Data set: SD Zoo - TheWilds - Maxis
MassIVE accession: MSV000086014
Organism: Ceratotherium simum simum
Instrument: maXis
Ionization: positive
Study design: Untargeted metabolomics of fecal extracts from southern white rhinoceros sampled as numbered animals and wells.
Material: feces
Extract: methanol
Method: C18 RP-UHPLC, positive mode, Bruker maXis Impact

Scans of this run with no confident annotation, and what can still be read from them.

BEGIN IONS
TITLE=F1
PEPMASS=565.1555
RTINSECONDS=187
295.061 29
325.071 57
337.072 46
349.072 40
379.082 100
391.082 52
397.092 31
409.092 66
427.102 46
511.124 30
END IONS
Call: The ion is C26H29O14+. A better scan would help confirm this.

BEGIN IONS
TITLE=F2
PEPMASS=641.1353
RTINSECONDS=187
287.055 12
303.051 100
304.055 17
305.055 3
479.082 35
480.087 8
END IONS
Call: [M+H]+ of C27H28O18; a weak lead is Quercetin 3-glucuronide-7-glucoside, O=C(O)C1OC(Oc2c(-c3ccc(O)c(O)c3)oc3cc(OC4OC(CO)C(O)C(O)C4O)cc(O)c3c2=O)C(O)C(O)C1O or something close to it. Likely class: Flavonoids.
Annotated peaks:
  303.051 C15H11O7+

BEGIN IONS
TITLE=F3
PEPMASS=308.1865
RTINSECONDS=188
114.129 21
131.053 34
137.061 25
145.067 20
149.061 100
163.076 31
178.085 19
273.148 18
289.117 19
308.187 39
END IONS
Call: C17H26NO4+; most likely C17H25NO4 as [M+H]+. No structure assigned.
Annotated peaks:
  308.187 C17H26NO4+ precursor
  163.076 C10H11O2+ (C7H15NO2 lost)
  149.061 C9H9O2+ (C8H17NO2 lost)
  137.061 C8H9O2+ (C9H17NO2 lost)
  114.129 C7H16N+ (C10H10O4 lost)

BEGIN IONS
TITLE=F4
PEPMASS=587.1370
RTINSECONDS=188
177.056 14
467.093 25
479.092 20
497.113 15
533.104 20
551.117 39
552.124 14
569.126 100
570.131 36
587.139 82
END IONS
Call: The ion is C26H28NaO14+.

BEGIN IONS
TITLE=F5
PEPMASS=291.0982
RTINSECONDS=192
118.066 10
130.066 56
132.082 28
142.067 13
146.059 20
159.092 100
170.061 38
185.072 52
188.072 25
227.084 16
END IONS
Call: [M+H]+ of C14H14N2O5; best candidate, uncertain: Malonyltryptophan, O=C(O)CC(=O)NC(Cc1c[nH]c2ccccc12)C(=O)O. Likely class: Carboxylic acids and derivatives.
Chance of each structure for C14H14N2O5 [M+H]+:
  Malonyltryptophan, O=C(O)CC(=O)NC(Cc1c[nH]c2ccccc12)C(=O)O, p=65%
  other, p=35%
Annotated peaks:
  227.084 C13H11N2O2+ (CH2O2 + H2O lost)
  188.072 C11H10NO2+ (C3H5NO3 lost)
  185.072 C11H9N2O+ (C3H6O4 lost)
  170.061 C11H8NO+ (C3H7NO4 lost)
  159.092 C10H11N2+ (C4H4O5 lost)
  142.067 C10H8N+ (C4H7NO5 lost)
  132.082 C9H10N+ (C5H5NO5 lost)
  130.066 C9H8N+ (C5H7NO5 lost)
  118.066 C8H8N+ (C6H7NO5 lost)

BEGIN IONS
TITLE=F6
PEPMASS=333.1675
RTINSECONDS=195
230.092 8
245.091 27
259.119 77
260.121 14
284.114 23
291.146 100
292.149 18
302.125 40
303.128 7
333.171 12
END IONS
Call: Ion formula probably C15H21N6O3+.

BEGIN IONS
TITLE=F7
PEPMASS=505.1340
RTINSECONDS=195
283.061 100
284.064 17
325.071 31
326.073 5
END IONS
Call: C24H25O12+; most likely C24H24O12 as [M+H]+. No structure assigned.
Chance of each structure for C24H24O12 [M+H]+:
  O=C(O)CCc1cc(Oc2ccc3ccc(=O)oc3c2)c(OC2OC(CO)C(O)C(O)C2O)cc1O, p=14%
  other, p=86%
Annotated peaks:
  325.071 C18H13O6+ (C6H12O6 lost)
  283.061 C16H11O5+

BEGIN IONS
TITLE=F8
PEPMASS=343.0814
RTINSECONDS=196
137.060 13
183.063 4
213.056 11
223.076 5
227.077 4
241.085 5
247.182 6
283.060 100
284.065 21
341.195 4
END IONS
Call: Ion formula probably C18H15O7+.

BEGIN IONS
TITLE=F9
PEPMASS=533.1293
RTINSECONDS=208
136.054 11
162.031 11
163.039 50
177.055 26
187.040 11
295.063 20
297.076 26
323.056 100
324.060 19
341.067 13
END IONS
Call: C25H25O13+; most likely C25H24O13 as [M+H]+. No structure assigned.
Chance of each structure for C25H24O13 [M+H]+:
  O=C(C=Cc1ccc2c(c1)OC(C(=O)O)C(c1ccc(O)c(O)c1)O2)OC1CC(O)(C(=O)O)CC(O)C1O (in silico), p=19%
  O=C(O)CC1OCC(O)C(O)C1OC(=O)C1=Cc2cc(O)c(O)cc2C(c2ccc(O)c(O)c2)C1C(=O)O, p=3%
  other, p=78%
Annotated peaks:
  341.067 C18H13O7+ (C7H12O6 lost)
  323.056 C18H11O6+
  297.076 C17H13O5+
  295.063 C17H11O5+
  187.040 C11H7O3+
  177.055 C10H9O3+
  163.039 C9H7O3+
  162.031 C9H6O3+•

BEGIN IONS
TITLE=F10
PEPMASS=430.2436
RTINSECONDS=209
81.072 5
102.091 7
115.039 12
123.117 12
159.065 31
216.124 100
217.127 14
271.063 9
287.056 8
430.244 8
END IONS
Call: Small ions: 123.117 C9H15+, 115.039 C5H7O3+.

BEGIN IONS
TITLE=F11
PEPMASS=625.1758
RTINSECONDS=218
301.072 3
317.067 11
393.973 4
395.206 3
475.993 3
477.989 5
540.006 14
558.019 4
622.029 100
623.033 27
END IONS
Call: The ion is C28H33O16+. Some main peaks are unassigned, so the spectrum may be mixed.

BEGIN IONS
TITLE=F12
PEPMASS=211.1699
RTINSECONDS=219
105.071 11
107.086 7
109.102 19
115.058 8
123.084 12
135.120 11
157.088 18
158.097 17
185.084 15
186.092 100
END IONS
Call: Ion formula probably C13H23O2+. The call may need more than this one scan. Some main peaks are unassigned, so the spectrum may be mixed.

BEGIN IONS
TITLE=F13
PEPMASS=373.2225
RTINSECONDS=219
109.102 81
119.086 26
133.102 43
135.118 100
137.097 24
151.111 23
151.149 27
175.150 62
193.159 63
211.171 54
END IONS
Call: C19H33O7+; most likely C19H32O7 as [M+H]+. No structure assigned. Likely class: Fatty Acyls.
Chance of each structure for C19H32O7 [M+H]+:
  CC1=CC(=O)CC(C)(C)C1CCC(C)OC1OC(CO)C(O)C(O)C1O, p=12%
  other, p=88%
Annotated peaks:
  211.171 C13H23O2+ (C6H10O5 lost)
  193.159 C13H21O+ (C6H12O6 lost)
  175.150 C13H19+ (C6H14O7 lost)
  151.149 C11H19+
  137.097 C9H13O+
  135.118 C10H15+
  133.102 C10H13+
  119.086 C9H11+
  109.102 C8H13+

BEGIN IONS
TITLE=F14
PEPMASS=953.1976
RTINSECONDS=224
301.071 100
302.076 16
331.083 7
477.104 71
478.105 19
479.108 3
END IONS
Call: Ion formula probably C44H41O24+.
Annotated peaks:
  477.104 C22H21O12+
  331.083 C17H15O7+
  301.071 C16H13O6+

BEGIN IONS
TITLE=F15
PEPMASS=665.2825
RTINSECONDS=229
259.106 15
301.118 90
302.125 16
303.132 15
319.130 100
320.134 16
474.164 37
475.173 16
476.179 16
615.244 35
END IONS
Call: Ion formula probably C34H41N4O10+.
Annotated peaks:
  475.173 C23H27N2O9+ (C11H14N2O lost)
  474.164 C23H26N2O9+•
  319.130 C16H19N2O5+
  302.125 C13H20NO7+
  301.118 C13H19NO7+•
  259.106 C9H15N4O5+

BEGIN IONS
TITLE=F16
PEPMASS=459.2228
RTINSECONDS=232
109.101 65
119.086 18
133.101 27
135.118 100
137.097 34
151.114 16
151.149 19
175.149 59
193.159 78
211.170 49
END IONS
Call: [M+H]+ of C22H34O10; a weak lead is CC1=CC(=O)CC(C)(C)C1CCC(C)OC1OC(COC(=O)CC(=O)O)C(O)C(O)C1O or something close to it.
Chance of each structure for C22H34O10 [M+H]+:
  CC1=CC(=O)CC(C)(C)C1CCC(C)OC1OC(COC(=O)CC(=O)O)C(O)C(O)C1O, p=67%
  other, p=33%
Annotated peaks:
  211.170 C13H23O2+
  193.159 C13H21O+
  175.149 C13H19+
  151.149 C11H19+
  151.114 C10H15O+
  137.097 C9H13O+
  135.118 C10H15+
  133.101 C10H13+
  119.086 C9H11+
  109.101 C8H13+

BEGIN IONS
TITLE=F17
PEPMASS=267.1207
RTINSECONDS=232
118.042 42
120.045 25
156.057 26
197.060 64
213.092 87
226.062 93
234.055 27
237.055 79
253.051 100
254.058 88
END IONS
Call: Small ions: 156.057 C9H6N3+.

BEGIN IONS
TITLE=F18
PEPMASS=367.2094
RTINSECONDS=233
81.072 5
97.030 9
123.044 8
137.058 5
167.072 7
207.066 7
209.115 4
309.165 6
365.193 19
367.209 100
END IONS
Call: No annotation.

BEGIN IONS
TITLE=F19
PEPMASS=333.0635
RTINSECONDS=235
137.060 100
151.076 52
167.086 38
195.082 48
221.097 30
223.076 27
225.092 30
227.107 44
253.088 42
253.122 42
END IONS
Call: The ion is C12H14N4NaO4S+. Another ion of the same compound would help confirm this.

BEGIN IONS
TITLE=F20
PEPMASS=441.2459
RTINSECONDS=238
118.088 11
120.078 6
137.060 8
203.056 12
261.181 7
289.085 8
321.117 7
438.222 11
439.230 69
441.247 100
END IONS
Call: Ion formula probably C21H38NaO8+. A better scan would help confirm this.

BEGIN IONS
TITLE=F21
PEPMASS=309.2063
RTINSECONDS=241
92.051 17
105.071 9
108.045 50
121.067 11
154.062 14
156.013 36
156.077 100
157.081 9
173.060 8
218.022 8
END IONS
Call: Ion formula probably C18H29O4+. A better scan would help confirm this.

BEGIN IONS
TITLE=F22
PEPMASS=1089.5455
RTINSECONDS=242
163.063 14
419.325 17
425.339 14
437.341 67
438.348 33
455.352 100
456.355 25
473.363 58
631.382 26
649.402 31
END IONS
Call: Ion formula probably C53H85O23+. Another ion of the same compound would help confirm this.

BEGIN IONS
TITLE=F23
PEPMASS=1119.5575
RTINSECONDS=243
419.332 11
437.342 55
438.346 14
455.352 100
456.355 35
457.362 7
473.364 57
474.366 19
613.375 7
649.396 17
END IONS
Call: The ion is C54H87O24+. A better scan would help confirm this.

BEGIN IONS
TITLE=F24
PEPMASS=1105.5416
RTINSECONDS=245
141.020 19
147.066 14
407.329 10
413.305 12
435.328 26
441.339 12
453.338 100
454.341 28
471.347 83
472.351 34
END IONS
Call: [M+H]+ of C53H84O24; a weak lead is CC1OC(OC2C(OC3C(OC4CCC5(C)C(CCC6(C)C5CC=C5C7CC(C)(C(=O)OC8OC(CO)C(O)C(O)C8O)CC(O)C7(C)CCC56C)C4(C)CO)OC(C(=O)O)C(O)C3O)OCC(O)C2O)C(O)C(O)C1O or something close to it.

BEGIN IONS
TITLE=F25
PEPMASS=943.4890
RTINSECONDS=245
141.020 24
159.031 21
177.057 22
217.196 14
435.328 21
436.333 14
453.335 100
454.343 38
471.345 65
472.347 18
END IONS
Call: The ion is C47H75O19+. A better scan would help confirm this.

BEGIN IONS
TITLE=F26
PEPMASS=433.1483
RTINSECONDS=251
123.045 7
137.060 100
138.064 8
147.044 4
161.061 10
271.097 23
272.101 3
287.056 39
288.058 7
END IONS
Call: [M+H]+ of C22H24O9; probably Medicocarpin, COc1ccc2c(c1)OC1c3ccc(OC4OC(CO)C(O)C(O)C4O)cc3OCC21 or a near isomer. Likely class: Isoflavonoids.
Chance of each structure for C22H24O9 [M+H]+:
  Medicocarpin, COc1ccc2c(c1)OC1c3ccc(OC4OC(CO)C(O)C(O)C4O)cc3OCC21, p=74%
  other, p=26%
Annotated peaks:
  287.056 C15H11O6+ (C7H14O3 lost)
  271.097 C16H15O4+ (C6H10O5 lost)
  161.061 C10H9O2+
  147.044 C9H7O2+
  137.060 C8H9O2+
  123.045 C7H7O2+

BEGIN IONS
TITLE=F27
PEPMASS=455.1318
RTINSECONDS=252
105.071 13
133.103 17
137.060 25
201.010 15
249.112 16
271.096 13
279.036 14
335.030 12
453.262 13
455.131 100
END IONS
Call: Small ions: 105.071 C8H9+.

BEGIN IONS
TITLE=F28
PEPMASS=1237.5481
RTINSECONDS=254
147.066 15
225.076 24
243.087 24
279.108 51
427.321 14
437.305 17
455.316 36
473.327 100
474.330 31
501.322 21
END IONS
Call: C57H89O29+; most likely C57H88O29 as [M+H]+. No structure assigned. Likely class: Prenol lipids.
Chance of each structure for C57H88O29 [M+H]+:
  CC1OC(OC2C(OC(=O)C34CCC(C)(C)CC3C3=CCC5C6(C)CC(O)C(OC7OC(C(=O)O)C(O)C(O)C7O)C(C)(C(=O)O)C6CCC5(C)C3(C)CC4O)OCC(O)C2O)C(O)C(O)C1OC1OCC(O)C(OC2OCC(O)(CO)C2O)C1O (in silico), p=5%
  CC1OC(OC2C(OC(=O)C34CCC(C)(C)CC3C3=CCC5C6(C)CC(O)C(OC7OC(C(=O)O)C(O)C(O)C7O)C(C)(C(=O)O)C6CCC5(C)C3(C)CC4O)OCC(O)C2O)C(O)C(OC2OCC(O)(CO)C2O)C1OC1OCC(O)C(O)C1O, p=4%
  CC1OC(OC2C(OC(=O)C34CCC(C)(C)CC3C3=CCC5C6(C)CC(O)C(OC7OC(C(=O)O)C(O)C(O)C7O)C(C)(C(=O)O)C6CCC5(C)C3(C)CC4O)OCC(O)C2O)C(O)C(OC2OCC(O)C(O)C2O)C1OC1OCC(O)C(O)C1O, p=3%
  other, p=88%
Annotated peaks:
  473.327 C29H45O5+
  243.087 C11H15O6+
  225.076 C11H13O5+
  147.066 C6H11O4+

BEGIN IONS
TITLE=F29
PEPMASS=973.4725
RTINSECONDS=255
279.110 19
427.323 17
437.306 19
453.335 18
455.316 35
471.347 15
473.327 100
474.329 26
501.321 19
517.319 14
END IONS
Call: No confident match or formula.

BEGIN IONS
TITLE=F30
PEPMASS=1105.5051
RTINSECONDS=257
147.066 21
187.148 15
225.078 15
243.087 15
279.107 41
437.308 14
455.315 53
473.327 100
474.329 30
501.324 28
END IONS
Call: [M+H]+ of C52H80O25; a weak lead is CC1OC(OC2C(OC(=O)C34CCC(C)(C)CC3C3=CCC5C6(C)CC(O)C(OC7OC(C(=O)O)C(O)C(O)C7O)C(C)(C(=O)O)C6CCC5(C)C3(C)CC4O)OCC(O)C2O)C(O)C(O)C1OC1OCC(O)C(O)C1O or something close to it. Likely class: Prenol lipids.
Chance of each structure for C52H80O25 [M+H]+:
  CC1OC(OC2C(OC(=O)C34CCC(C)(C)CC3C3=CCC5C6(C)CC(O)C(OC7OC(C(=O)O)C(O)C(O)C7O)C(C)(C(=O)O)C6CCC5(C)C3(C)CC4O)OCC(O)C2O)C(O)C(O)C1OC1OCC(O)C(O)C1O, p=26%
  CC1OC(OC2COC(OC3C(OC(=O)C45CCC(C)(C)CC4C4=CCC6C7(C)CC(O)C(OC8OC(C(=O)O)C(O)C(O)C8O)C(C)(C(=O)O)C7CCC6(C)C4(C)CC5O)OCC(O)C3O)C(O)C2O)C(O)C(O)C1O, p=6%
  other, p=68%
Annotated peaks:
  501.324 C30H45O6+
  473.327 C29H45O5+
  437.308 C29H41O3+
  243.087 C11H15O6+
  187.148 C14H19+
  147.066 C6H11O4+
